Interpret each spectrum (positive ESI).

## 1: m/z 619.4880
strong (>30%): 619.4880 [C36H68NaO6+ (precursor)]
medium (5-30%): 339.2488 [C18H36NaO4+]
weak (<5%): 337.2289 303.2219
What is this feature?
Ion C36H68NaO6+, likely [M+Na]+ of C36H68O6; structure open. Another ion of the same compound would help confirm this. (p = 0.84). tR 194 s.

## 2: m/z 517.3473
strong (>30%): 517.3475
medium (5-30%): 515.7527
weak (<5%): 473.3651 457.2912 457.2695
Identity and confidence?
Tentative composition C29H50NaO6+. Another ion of the same compound would help confirm this. tR 235 s.

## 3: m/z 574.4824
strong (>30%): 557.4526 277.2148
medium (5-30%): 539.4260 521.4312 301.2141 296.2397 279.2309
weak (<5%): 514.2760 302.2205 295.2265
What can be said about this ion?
The ion is C36H64NO4+. This scan alone may not settle the call. tR 222 s.

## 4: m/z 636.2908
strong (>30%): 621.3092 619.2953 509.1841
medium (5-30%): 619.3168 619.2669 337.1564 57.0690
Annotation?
Precursor loses NH3 to 619.2669. Fragments with one fitting formula: 57.0690 C4H9+. tR 288 s.

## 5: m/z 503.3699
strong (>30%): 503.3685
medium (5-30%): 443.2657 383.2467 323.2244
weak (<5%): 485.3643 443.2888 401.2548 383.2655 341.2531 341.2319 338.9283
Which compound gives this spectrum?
Tentative composition C29H52NaO5+. Another ion of the same compound would help confirm this. tR 206 s.

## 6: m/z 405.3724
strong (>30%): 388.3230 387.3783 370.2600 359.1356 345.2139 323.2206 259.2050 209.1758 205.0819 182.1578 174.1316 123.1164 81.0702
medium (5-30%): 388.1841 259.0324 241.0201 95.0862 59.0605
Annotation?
Fragments with one fitting formula: 123.1164 C9H15+, 95.0862 C7H11+, 81.0702 C6H9+, 59.0605 C2H7N2+. tR 196 s.

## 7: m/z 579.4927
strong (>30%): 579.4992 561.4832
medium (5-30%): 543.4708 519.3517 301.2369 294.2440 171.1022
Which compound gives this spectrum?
Ranked ion formulas (unconfirmed): C31H67N2O7+, score 0.55. The first would be C31H66N2O7 as [M+H]+. Assuming C31H67N2O7+: main product ions: 561.4832 C31H65N2O6+, 543.4708 C31H63N2O5+, 301.2369 C17H33O4+, 294.2440 C18H32NO2+, 171.1022 C9H15O3+. Precursor loses H2O to 561.4832, 2 H2O to 543.4708. tR 189 s.

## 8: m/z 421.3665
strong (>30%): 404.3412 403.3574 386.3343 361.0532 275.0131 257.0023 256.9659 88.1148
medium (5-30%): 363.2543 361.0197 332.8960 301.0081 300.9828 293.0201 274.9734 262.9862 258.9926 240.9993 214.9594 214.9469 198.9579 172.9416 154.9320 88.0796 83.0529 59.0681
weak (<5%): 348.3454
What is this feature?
Precursor loses NH3 to 404.3412, H2O to 403.3574. tR 211 s.

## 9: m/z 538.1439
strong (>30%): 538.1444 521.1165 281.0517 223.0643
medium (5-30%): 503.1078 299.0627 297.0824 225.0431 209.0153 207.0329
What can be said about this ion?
Precursor loses NH3 to 521.1165, H2O + NH3 to 503.1078. tR 268 s.

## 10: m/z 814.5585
strong (>30%): 814.5541 [C44H81NO10P+ (precursor)]
medium (5-30%): 184.0736 [C5H15NO4P+]
weak (<5%): 796.5660 796.5370 796.5157 478.3307 [C24H49NO6P+] 421.2351 360.3348
Identity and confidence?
Tentative composition C44H81NO10P+. Likely class: Glycerophospholipids. (p = 0.82). tR 271 s.

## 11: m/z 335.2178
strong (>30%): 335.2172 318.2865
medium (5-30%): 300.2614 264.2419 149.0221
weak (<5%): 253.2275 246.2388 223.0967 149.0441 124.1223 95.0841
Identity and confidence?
Tentative composition C18H32NaO4+. Another ion of the same compound would help confirm this. tR 195 s.

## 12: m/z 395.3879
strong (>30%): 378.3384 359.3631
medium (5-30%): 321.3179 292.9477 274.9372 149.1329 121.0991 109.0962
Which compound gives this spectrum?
Tentative composition C26H51O2+. This scan alone may not settle the call. tR 224 s.

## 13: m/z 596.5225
strong (>30%): 579.4944 561.4849 [C36H65O4+ (loss of H2O + NH3)] 543.4779 [C36H63O3+ (loss of 2 H2O + NH3)]
medium (5-30%): 579.5245 525.4648 [C36H61O2+ (loss of H9NO3)] 515.4702 389.3748 279.2293 263.2366 [C18H31O+]
Annotation?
Tentative composition C36H70NO5+. (p = 0.76). tR 215 s.

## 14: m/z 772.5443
strong (>30%): 772.5474 [C42H79NO9P+ (precursor)] 435.3477 [C27H47O4+]
medium (5-30%): 360.3206 184.0738 [C5H15NO4P+]
weak (<5%): 755.5958 754.5351 [C42H77NO8P+ (loss of H2O)] 435.4068 337.2453
Which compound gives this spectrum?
A weak lead: PC 34:3;O, C42H78NO9P, [M+H]+. (p = 0.57). tR 271 s.

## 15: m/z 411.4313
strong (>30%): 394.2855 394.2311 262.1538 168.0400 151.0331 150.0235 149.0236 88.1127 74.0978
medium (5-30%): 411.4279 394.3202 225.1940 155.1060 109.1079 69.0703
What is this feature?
Fragments with one fitting formula: 168.0400 C6H6N3O3+, 88.1127 C5H14N+, 69.0703 C5H9+. tR 270 s.

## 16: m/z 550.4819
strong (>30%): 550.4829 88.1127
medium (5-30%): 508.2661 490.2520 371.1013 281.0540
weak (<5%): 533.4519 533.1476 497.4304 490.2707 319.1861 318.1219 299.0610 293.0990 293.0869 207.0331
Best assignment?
Tentative composition C34H64NO4+. The call may need more than this one scan. (p = 0.52). tR 299 s.

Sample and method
Run details: run type: pooled QC; method: reversed phase LC-QTOF
Title: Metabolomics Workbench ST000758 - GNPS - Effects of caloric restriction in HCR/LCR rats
